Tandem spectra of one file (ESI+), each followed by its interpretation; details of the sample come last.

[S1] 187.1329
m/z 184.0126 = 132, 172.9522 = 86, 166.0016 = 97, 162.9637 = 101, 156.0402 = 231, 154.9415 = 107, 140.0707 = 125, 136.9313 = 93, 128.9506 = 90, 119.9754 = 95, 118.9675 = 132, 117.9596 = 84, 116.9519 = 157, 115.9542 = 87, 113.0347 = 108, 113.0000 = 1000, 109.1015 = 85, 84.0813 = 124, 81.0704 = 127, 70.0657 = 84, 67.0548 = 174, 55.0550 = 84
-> Small ions: 109.1015 C8H13+, 81.0704 C6H9+, 67.0548 C5H7+, 55.0550 C4H7+. RT 22 s.

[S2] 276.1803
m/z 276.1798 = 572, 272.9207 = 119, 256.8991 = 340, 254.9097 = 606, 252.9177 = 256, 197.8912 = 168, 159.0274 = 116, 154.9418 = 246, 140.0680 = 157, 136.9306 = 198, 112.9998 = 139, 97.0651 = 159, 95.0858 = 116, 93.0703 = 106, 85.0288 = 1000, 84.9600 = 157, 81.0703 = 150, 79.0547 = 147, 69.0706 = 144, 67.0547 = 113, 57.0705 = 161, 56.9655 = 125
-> Composition C13H26NO5+; not identified further. RT 49 s.

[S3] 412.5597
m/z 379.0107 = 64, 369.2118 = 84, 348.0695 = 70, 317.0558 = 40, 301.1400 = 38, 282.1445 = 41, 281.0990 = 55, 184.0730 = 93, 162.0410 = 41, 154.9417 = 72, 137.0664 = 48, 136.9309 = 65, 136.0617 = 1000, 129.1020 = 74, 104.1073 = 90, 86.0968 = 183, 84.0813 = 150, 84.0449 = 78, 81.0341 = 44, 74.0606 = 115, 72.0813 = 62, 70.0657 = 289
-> Small ions: 104.1073 C5H14NO+, 86.0968 C5H12N+, 84.0813 C5H10N+, 84.0449 C4H6NO+, 74.0606 C3H8NO+, 72.0813 C4H10N+, 70.0657 C4H8N+. Possible markers: 70.0657 (proline immonium). RT 125 s.

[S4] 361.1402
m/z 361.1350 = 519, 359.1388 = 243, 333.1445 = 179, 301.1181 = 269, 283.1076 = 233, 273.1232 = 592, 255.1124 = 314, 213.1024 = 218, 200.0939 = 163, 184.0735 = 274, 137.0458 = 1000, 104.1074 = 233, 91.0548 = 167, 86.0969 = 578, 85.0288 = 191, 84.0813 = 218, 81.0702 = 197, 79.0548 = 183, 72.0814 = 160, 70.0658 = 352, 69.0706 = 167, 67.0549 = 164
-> Small ions: 104.1074 C5H14NO+, 91.0548 C7H7+, 86.0969 C5H12N+, 85.0288 C4H5O2+, 84.0813 C5H10N+, 81.0702 C6H9+, 79.0548 C6H7+, 72.0814 C4H10N+, 70.0658 C4H8N+, 69.0706 C5H9+, 67.0549 C5H7+. Possible markers: 104.1074 (choline), 91.0548 (benzyl or tropylium), 84.0813 (lysine or pipecolate immonium). RT 135 s.

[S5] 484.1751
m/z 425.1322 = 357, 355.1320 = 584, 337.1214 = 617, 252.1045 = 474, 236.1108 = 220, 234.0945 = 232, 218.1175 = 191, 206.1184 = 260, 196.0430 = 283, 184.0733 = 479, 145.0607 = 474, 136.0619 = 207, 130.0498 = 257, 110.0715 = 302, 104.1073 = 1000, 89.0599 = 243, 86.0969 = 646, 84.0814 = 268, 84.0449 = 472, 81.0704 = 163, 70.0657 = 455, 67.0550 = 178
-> Small ions: 145.0607 C5H9N2O3+, 136.0619 C5H6N5+, 130.0498 C5H8NO3+, 110.0715 C5H8N3+, 104.1073 C5H14NO+, 89.0599 C4H9O2+, 86.0969 C5H12N+, 84.0814 C5H10N+, 84.0449 C4H6NO+, 81.0704 C6H9+, 70.0657 C4H8N+, 67.0550 C5H7+. Possible markers: 136.0619 (protonated adenine), 110.0715 (histidine immonium), 104.1073 (choline). RT 143 s.

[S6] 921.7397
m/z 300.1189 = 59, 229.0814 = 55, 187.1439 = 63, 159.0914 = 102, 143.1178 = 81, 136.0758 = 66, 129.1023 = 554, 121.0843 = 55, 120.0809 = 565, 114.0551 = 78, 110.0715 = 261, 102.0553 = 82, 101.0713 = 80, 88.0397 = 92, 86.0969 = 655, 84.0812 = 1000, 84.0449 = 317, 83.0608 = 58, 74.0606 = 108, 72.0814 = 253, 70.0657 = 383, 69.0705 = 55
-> Small ions: 159.0914 C10H11N2+, 120.0809 C8H10N+, 114.0551 C5H8NO2+, 110.0715 C5H8N3+, 102.0553 C4H8NO2+, 101.0713 C4H9N2O+, 88.0397 C3H6NO2+, 86.0969 C5H12N+, 84.0812 C5H10N+, 84.0449 C4H6NO+, 83.0608 C4H7N2+, 74.0606 C3H8NO+, 72.0814 C4H10N+, 70.0657 C4H8N+, 69.0705 C5H9+. Possible markers: 120.0809 (phenylalanine immonium), 110.0715 (histidine immonium), 86.0969 (leucine or isoleucine immonium). RT 145 s.

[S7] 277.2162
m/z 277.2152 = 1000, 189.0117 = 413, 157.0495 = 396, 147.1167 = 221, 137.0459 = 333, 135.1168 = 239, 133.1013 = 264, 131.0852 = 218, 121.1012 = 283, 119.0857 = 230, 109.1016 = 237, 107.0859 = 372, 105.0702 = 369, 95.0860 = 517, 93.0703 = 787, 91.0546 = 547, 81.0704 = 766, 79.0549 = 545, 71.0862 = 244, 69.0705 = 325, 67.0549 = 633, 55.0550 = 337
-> Small ions: 147.1167 C11H15+, 135.1168 C10H15+, 133.1013 C10H13+, 131.0852 C10H11+, 121.1012 C9H13+, 119.0857 C9H11+, 109.1016 C8H13+, 107.0859 C8H11+, 105.0702 C8H9+, 95.0860 C7H11+, 93.0703 C7H9+, 91.0546 C7H7+, 81.0704 C6H9+, 79.0549 C6H7+, 71.0862 C5H11+, 69.0705 C5H9+, 67.0549 C5H7+, 55.0550 C4H7+. Possible markers: 91.0546 (benzyl or tropylium). RT 153 s.

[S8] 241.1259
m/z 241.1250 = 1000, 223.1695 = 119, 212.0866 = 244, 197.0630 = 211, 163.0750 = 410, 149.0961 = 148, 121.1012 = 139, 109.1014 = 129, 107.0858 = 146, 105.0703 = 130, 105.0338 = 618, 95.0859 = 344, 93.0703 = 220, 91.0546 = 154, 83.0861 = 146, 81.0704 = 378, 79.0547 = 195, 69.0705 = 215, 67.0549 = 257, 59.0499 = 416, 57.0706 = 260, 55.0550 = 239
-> Small ions: 121.1012 C9H13+, 109.1014 C8H13+, 107.0858 C8H11+, 105.0703 C8H9+, 95.0859 C7H11+, 93.0703 C7H9+, 91.0546 C7H7+, 83.0861 C6H11+, 81.0704 C6H9+, 79.0547 C6H7+, 69.0705 C5H9+, 67.0549 C5H7+, 59.0499 C3H7O+, 57.0706 C4H9+, 55.0550 C4H7+. Possible markers: 91.0546 (benzyl or tropylium). RT 154 s.

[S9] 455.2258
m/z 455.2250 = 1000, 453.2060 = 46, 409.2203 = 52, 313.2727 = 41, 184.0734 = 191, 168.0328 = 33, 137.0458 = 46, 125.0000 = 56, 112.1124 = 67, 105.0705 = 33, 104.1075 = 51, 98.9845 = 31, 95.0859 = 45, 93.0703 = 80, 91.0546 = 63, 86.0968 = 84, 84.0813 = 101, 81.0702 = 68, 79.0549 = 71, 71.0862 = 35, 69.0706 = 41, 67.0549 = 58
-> Small ions: 112.1124 C7H14N+, 105.0705 C8H9+, 104.1075 C5H14NO+, 95.0859 C7H11+, 93.0703 C7H9+, 91.0546 C7H7+, 86.0968 C5H12N+, 84.0813 C5H10N+, 81.0702 C6H9+, 79.0549 C6H7+, 71.0862 C5H11+, 69.0706 C5H9+, 67.0549 C5H7+. Possible markers: 104.1075 (choline), 91.0546 (benzyl or tropylium), 84.0813 (lysine or pipecolate immonium). RT 155 s.

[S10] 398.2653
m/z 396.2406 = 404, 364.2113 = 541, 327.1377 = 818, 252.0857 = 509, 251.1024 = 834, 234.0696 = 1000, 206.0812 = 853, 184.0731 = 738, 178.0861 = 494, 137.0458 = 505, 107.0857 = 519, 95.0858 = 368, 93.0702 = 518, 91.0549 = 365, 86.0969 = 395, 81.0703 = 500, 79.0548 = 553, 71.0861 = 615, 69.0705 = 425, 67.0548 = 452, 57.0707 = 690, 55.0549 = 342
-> Small ions: 107.0857 C8H11+, 95.0858 C7H11+, 93.0702 C7H9+, 91.0549 C7H7+, 86.0969 C5H12N+, 81.0703 C6H9+, 79.0548 C6H7+, 71.0861 C5H11+, 69.0705 C5H9+, 67.0548 C5H7+, 57.0707 C4H9+, 55.0549 C4H7+. Possible markers: 91.0549 (benzyl or tropylium). RT 155 s.

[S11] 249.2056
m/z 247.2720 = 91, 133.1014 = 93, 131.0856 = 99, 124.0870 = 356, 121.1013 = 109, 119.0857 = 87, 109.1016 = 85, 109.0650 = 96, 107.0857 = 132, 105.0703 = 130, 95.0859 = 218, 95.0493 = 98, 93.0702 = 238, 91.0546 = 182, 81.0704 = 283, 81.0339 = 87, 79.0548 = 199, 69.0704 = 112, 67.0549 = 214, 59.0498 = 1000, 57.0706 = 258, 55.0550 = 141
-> Ion C13H29O4+, likely [M+H]+ of C13H28O4; structure open. Likely class: Organooxygen compounds. This scan alone may not settle the call. (p = 0.90). RT 160 s.
Peak formulas, by exact mass: 55.0550 = C4H7+ (loss of C9H22O4) | 57.0706 = C4H9+ (loss of C9H20O4) | 59.0498 = C3H7O+ (loss of C10H22O3) | 67.0549 = C5H7+ (loss of C8H22O4) | 69.0704 = C5H9+ (loss of C8H20O4) | 79.0548 = C6H7+ (loss of C7H22O4) | 81.0339 = C5H5O+ (loss of C8H24O3) | 81.0704 = C6H9+ (loss of C7H20O4) | 91.0546 = C7H7+ (loss of C6H22O4) | 93.0702 = C7H9+ (loss of C6H20O4) | 95.0493 = C6H7O+ (loss of C7H22O3) | 95.0859 = C7H11+ (loss of C6H18O4) | 105.0703 = C8H9+ (loss of C5H20O4) | 107.0857 = C8H11+ (loss of C5H18O4) | 109.0650 = C7H9O+ (loss of C6H20O3) | 109.1016 = C8H13+ (loss of C5H16O4) | 119.0857 = C9H11+ (loss of C4H18O4) | 121.1013 = C9H13+ (loss of C4H16O4) | 133.1014 = C10H13+ (loss of C3H16O4)

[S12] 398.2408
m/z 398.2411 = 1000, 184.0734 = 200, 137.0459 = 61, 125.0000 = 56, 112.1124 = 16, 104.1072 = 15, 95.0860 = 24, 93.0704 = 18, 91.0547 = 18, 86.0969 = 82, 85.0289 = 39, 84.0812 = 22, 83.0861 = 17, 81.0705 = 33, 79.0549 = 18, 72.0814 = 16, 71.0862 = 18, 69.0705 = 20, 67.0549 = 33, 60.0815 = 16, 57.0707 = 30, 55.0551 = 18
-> Small ions: 137.0459 C5H5N4O+, 112.1124 C7H14N+, 104.1072 C5H14NO+, 95.0860 C7H11+, 93.0704 C7H9+, 91.0547 C7H7+, 86.0969 C5H12N+, 85.0289 C4H5O2+, 84.0812 C5H10N+, 83.0861 C6H11+, 81.0705 C6H9+, 79.0549 C6H7+, 72.0814 C4H10N+, 71.0862 C5H11+, 69.0705 C5H9+, 67.0549 C5H7+, 60.0815 C3H10N+, 57.0707 C4H9+, 55.0551 C4H7+. Possible markers: 85.0289 (the acylcarnitine marker). RT 164 s.

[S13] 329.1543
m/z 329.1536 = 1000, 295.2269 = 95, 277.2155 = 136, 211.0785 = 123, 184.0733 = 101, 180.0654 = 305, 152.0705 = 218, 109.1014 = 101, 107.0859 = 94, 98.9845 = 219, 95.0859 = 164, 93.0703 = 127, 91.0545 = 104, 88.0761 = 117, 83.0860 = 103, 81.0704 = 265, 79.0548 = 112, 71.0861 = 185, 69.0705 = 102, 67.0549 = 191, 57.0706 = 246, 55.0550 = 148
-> Small ions: 109.1014 C8H13+, 107.0859 C8H11+, 95.0859 C7H11+, 93.0703 C7H9+, 91.0545 C7H7+, 88.0761 C4H10NO+, 83.0860 C6H11+, 81.0704 C6H9+, 79.0548 C6H7+, 71.0861 C5H11+, 69.0705 C5H9+, 67.0549 C5H7+, 57.0706 C4H9+, 55.0550 C4H7+. Possible markers: 91.0545 (benzyl or tropylium). RT 166 s.

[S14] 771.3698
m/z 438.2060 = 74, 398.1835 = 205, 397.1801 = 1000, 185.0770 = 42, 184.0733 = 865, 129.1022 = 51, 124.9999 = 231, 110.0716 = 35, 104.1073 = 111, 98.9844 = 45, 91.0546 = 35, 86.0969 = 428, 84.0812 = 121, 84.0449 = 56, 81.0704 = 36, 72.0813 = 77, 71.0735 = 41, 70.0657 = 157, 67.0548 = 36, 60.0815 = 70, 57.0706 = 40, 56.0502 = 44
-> Small ions: 104.1073 C5H14NO+, 86.0969 C5H12N+, 84.0812 C5H10N+, 84.0449 C4H6NO+, 72.0813 C4H10N+, 70.0657 C4H8N+, 60.0815 C3H10N+. Possible markers: 70.0657 (proline immonium). RT 167 s.

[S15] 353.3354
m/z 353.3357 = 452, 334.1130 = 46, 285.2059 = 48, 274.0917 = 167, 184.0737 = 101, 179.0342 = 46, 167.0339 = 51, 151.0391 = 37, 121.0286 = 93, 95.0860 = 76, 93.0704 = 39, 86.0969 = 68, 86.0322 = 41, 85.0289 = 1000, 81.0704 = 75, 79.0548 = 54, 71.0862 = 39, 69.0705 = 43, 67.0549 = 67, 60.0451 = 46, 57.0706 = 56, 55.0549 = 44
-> Small ions: 95.0860 C7H11+, 86.0969 C5H12N+, 85.0289 C4H5O2+, 81.0704 C6H9+, 79.0548 C6H7+, 67.0549 C5H7+, 57.0706 C4H9+. RT 171 s.

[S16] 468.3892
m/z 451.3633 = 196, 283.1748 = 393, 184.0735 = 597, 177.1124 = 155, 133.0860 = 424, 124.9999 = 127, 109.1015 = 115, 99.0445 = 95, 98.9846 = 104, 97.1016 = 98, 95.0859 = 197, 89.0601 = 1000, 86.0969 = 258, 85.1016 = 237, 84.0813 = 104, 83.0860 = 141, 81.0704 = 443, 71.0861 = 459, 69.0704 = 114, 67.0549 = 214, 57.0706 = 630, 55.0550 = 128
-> Mass differences fit NH3 to 451.3633. Small ions: 109.1015 C8H13+, 99.0445 C5H7O2+, 97.1016 C7H13+, 95.0859 C7H11+, 89.0601 C4H9O2+, 86.0969 C5H12N+, 85.1016 C6H13+, 84.0813 C5H10N+, 83.0860 C6H11+, 81.0704 C6H9+, 71.0861 C5H11+, 69.0704 C5H9+, 67.0549 C5H7+, 57.0706 C4H9+, 55.0550 C4H7+. Possible markers: 89.0601 (polyethylene glycol unit). RT 181 s.

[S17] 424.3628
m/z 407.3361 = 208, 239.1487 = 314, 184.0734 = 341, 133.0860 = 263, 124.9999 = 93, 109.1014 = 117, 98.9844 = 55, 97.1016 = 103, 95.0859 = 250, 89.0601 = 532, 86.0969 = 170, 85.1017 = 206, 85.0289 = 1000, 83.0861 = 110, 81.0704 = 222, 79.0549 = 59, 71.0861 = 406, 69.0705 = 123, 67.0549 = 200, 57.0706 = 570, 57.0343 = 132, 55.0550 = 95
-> Small ions: 109.1014 C8H13+, 97.1016 C7H13+, 95.0859 C7H11+, 89.0601 C4H9O2+, 86.0969 C5H12N+, 85.1017 C6H13+, 85.0289 C4H5O2+, 83.0861 C6H11+, 81.0704 C6H9+, 79.0549 C6H7+, 71.0861 C5H11+, 69.0705 C5H9+, 67.0549 C5H7+, 57.0706 C4H9+, 57.0343 C3H5O+, 55.0550 C4H7+. Possible markers: 89.0601 (polyethylene glycol unit). RT 182 s.

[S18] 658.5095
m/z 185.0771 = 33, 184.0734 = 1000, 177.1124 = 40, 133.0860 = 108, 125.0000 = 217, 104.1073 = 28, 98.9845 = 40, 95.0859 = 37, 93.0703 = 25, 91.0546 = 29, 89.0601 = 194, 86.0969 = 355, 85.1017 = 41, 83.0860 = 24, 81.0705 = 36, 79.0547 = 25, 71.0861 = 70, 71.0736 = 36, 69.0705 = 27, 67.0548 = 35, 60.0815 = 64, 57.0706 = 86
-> Small ions: 89.0601 C4H9O2+, 86.0969 C5H12N+, 71.0861 C5H11+, 60.0815 C3H10N+, 57.0706 C4H9+. Possible markers: 89.0601 (polyethylene glycol unit). RT 184 s.

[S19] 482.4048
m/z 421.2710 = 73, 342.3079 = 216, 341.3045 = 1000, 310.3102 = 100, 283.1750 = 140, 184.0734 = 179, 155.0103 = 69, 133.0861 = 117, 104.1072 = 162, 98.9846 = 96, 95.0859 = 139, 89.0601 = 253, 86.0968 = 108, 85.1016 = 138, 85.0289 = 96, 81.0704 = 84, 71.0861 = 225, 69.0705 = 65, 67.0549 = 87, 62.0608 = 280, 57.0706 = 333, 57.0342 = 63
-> Composition C25H56NO7+; not identified further. Likely class: Organooxygen compounds. This scan alone may not settle the call. (p = 0.95). RT 187 s.
Peak formulas, by exact mass: 57.0342 = C3H5O+ | 57.0706 = C4H9+ | 67.0549 = C5H7+ | 69.0705 = C5H9+ | 71.0861 = C5H11+ | 81.0704 = C6H9+ | 85.0289 = C4H5O2+ | 85.1016 = C6H13+ | 95.0859 = C7H11+ | 283.1750 = C12H27O7+ (loss of C13H29N)

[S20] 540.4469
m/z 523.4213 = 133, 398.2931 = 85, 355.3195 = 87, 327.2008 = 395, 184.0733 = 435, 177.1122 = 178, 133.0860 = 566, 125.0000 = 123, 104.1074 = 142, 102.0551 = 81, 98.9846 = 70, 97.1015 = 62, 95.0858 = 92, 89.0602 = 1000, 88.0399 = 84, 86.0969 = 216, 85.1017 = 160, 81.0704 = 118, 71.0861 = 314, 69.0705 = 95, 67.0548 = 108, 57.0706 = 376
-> Mass differences fit NH3 to 523.4213. Small ions: 104.1074 C5H14NO+, 102.0551 C4H8NO2+, 97.1015 C7H13+, 95.0858 C7H11+, 89.0602 C4H9O2+, 88.0399 C3H6NO2+, 86.0969 C5H12N+, 85.1017 C6H13+, 81.0704 C6H9+, 71.0861 C5H11+, 69.0705 C5H9+, 67.0548 C5H7+, 57.0706 C4H9+. Possible markers: 89.0602 (polyethylene glycol unit). RT 188 s.

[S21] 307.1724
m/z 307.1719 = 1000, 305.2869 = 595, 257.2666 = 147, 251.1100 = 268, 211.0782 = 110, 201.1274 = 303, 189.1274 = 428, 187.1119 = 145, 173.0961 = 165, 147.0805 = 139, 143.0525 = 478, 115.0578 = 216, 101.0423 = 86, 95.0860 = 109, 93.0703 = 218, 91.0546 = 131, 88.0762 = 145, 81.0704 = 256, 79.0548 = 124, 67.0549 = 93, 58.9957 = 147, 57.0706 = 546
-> Mass differences fit C4H8 to 251.1100. Small ions: 95.0860 C7H11+, 93.0703 C7H9+, 91.0546 C7H7+, 88.0762 C4H10NO+, 81.0704 C6H9+, 79.0548 C6H7+, 67.0549 C5H7+, 57.0706 C4H9+. Possible markers: 91.0546 (benzyl or tropylium). RT 199 s.

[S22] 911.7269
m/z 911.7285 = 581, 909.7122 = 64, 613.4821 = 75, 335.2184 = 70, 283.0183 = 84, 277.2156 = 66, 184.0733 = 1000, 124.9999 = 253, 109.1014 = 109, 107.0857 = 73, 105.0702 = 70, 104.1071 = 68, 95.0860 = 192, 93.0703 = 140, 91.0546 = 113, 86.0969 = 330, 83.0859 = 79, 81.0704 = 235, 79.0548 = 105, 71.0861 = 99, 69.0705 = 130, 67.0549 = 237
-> Small ions: 109.1014 C8H13+, 107.0857 C8H11+, 105.0702 C8H9+, 104.1071 C5H14NO+, 95.0860 C7H11+, 93.0703 C7H9+, 91.0546 C7H7+, 86.0969 C5H12N+, 83.0859 C6H11+, 81.0704 C6H9+, 79.0548 C6H7+, 71.0861 C5H11+, 69.0705 C5H9+, 67.0549 C5H7+. RT 218 s.

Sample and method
Sample origin: Mus musculus
Instrument: Q Exactive
Method: C8 column, positive mode, Q Exactive
Extract: methanol-water (1:1)
Material: heart slices
Treatment: vehicle
Latitude and longitude as deposited: 35.19 N, 97.44 W
Study: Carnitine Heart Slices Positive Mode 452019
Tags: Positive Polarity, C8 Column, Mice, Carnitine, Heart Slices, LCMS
